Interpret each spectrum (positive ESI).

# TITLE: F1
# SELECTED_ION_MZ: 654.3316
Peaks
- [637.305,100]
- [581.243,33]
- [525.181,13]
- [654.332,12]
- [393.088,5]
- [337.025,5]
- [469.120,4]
[M+NH4]+ of C33H50O8P2; best candidate, uncertain: CC(C)(C)c1ccc(OP2(=O)OCC3(CO2)COP(=O)(Oc2ccc(C(C)(C)C)cc2C(C)(C)C)OC3)c(C(C)(C)C)c1. Retention time: 2.7 min.
Peak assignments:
  337.025 C11H15O8P2+
  393.088 C15H23O8P2+
  469.120 C21H27O8P2+
  525.181 C25H35O8P2+
  581.243 C29H43O8P2+ (loss of C4H11N)
  637.305 C33H51O8P2+ (loss of NH3)
  654.332 C33H54NO8P2+ (precursor)
Possible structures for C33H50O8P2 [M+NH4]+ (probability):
  CC(C)(C)c1ccc(OP2(=O)OCC3(CO2)COP(=O)(Oc2ccc(C(C)(C)C)cc2C(C)(C)C)OC3)c(C(C)(C)C)c1 (0.63)
  none of these (0.37)

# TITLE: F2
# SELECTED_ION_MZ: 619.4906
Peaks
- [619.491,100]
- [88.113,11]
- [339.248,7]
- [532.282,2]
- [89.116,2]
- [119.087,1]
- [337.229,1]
Ion formula probably C36H68NaO6+. This ion alone may not settle the call. Retention time: 2.6 min.

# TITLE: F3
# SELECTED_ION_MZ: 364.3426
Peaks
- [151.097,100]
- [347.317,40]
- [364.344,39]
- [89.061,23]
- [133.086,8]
Likely 2-[2-(2-tetradecoxyethoxy)ethoxy]ethanol, CCCCCCCCCCCCCCOCCOCCOCCO or a close isomer (C20H42O4, [M+NH4]+). Likely class: Organooxygen compounds. Retention time: 2.7 min.
Peak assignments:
  151.097 C6H15O4+
  347.317 C20H43O4+ (loss of NH3)
  364.344 C20H46NO4+ (precursor)
Possible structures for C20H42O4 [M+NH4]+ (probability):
  2-[2-(2-tetradecoxyethoxy)ethoxy]ethanol, CCCCCCCCCCCCCCOCCOCCOCCO (0.72)
  none of these (0.28)

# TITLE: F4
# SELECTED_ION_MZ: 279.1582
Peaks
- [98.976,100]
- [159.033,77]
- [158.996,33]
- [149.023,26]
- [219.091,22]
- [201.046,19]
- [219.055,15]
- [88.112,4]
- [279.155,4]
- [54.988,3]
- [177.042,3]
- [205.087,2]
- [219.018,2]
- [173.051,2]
Probably not a sample metabolite as such: calcium adduct ion, CaC10H27N2O4+. Retention time: 2.9 min.

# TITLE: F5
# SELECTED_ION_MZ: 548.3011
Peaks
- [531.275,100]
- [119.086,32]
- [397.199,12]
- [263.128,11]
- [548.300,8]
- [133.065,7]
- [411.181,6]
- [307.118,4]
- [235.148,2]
C33H42NO6+; most likely C33H38O6 as [M+NH4]+. No structure assigned. Retention time: 2.6 min.
Peak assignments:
  119.086 C9H11+
  133.065 C9H9O+
  263.128 C15H19O4+
  411.181 C24H27O6+
  531.275 C33H39O6+ (loss of NH3)
  548.300 C33H42NO6+ (precursor)

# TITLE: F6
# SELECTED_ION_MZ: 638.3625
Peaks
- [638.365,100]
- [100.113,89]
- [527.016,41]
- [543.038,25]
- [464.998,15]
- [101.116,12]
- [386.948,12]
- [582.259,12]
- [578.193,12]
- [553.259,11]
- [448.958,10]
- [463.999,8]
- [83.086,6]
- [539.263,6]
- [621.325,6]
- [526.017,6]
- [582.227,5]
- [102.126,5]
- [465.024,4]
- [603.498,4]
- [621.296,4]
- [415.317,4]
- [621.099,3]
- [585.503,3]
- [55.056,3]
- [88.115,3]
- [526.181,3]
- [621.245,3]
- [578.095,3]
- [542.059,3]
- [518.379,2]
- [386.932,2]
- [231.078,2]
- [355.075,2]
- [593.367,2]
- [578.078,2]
Low-mass fragments fit 100.113 C6H14N+, 83.086 C6H11+. Retention time: 3.0 min.

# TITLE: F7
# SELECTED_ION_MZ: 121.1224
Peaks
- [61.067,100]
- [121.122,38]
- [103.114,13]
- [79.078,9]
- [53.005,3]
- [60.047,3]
Ion formula probably C6H17O2+. Much of the strong signal is not assigned to this ion. Retention time: 2.9 min.

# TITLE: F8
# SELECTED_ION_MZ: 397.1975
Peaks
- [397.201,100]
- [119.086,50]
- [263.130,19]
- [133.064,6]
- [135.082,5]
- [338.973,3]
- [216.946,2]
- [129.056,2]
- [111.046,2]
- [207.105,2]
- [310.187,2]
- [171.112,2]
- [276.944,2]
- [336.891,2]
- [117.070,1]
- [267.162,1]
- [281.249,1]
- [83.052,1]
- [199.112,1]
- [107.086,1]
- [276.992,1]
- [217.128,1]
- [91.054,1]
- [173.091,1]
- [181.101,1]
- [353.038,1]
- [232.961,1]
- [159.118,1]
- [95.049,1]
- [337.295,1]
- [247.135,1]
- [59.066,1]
The ion is C24H29O5+. Retention time: 2.7 min.
Peak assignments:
  119.086 C9H11+
  129.056 C6H9O3+
  133.064 C9H9O+
  263.130 C15H19O4+
  397.201 C24H29O5+ (precursor)
Possible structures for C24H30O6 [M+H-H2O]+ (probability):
  Dimethyldibenzylidene sorbitol, Cc1ccc(C2OC3COC(c4ccc(C)c(C)c4)OC3C(C(O)CO)O2)cc1C (0.21)
  Cc1ccc(C)c(C2OC3COC(c4cc(C)ccc4C)OC3C(C(O)CO)O2)c1 (0.04)
  none of these (0.75)

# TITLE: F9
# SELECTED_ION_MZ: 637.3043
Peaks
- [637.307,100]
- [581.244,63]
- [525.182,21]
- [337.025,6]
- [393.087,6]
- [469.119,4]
Ion formula probably C33H51O8P2+. This ion alone may not settle the call. Retention time: 2.7 min.
Peak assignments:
  393.087 C15H23O8P2+
  469.119 C21H27O8P2+
  525.182 C25H35O8P2+
  581.244 C29H43O8P2+ (loss of C4H8)
  637.307 C33H51O8P2+ (precursor)

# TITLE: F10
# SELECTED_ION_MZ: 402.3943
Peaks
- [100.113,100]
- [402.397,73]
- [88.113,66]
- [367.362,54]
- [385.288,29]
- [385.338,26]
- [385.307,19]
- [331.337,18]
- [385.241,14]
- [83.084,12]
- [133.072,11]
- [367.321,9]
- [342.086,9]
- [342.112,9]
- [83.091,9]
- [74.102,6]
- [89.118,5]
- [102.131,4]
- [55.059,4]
Ion formula probably C24H52NO3+. A better scan would help confirm this. Retention time: 2.8 min.

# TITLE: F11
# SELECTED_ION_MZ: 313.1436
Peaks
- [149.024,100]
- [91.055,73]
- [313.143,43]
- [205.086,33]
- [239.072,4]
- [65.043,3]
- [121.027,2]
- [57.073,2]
Likely Benzyl butyl phthalate, CCCCOC(=O)c1ccccc1C(=O)OCc1ccccc1 or a close isomer (C19H20O4, [M+H]+). Likely class: Benzene and substituted derivatives. Retention time: 2.9 min.
Peak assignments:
  91.055 C7H7+
  149.024 C8H5O3+
  205.086 C12H13O3+
  313.143 C19H21O4+ (precursor)
Possible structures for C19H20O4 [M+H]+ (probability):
  Benzyl butyl phthalate, CCCCOC(=O)c1ccccc1C(=O)OCc1ccccc1 (0.45)
  none of these (0.55)

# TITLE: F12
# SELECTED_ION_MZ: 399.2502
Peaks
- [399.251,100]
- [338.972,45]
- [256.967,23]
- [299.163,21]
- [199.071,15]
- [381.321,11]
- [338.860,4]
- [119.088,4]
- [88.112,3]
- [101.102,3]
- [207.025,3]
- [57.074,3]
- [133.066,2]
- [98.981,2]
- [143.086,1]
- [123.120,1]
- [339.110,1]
Ion formula probably C18H40O7P+. Retention time: 3.0 min.

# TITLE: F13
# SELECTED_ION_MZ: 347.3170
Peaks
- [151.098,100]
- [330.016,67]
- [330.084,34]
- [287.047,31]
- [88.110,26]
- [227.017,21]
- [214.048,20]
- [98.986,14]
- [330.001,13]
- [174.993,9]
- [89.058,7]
Ion formula probably C20H43O4+. A better scan would help confirm this. Retention time: 2.7 min.

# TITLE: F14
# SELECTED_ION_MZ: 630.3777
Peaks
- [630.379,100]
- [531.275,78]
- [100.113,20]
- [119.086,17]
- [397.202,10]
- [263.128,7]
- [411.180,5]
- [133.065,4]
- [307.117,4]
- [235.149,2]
Low-mass fragments fit 119.086 C9H11+, 100.113 C6H14N+. Candidate ion formulas, none certain: C39H52NO6+ (96% of fragment height); C32H57NO9P+ (96% of fragment height). Retention time: 2.8 min.

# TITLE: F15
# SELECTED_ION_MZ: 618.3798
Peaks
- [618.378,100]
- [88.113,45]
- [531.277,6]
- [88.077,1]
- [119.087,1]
Low-mass fragments fit 88.113 C5H14N+. Candidate ion formulas, none certain: C38H52NO6+ (95% of fragment height). Retention time: 2.8 min.

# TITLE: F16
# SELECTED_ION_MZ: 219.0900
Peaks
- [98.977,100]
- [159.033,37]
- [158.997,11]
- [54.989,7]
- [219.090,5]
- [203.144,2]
Likely metal adduct ion. Retention time: 2.9 min.

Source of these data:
Source: Rattus norvegicus
This injection: material: plasma; method: RP LC-QTOF
Project: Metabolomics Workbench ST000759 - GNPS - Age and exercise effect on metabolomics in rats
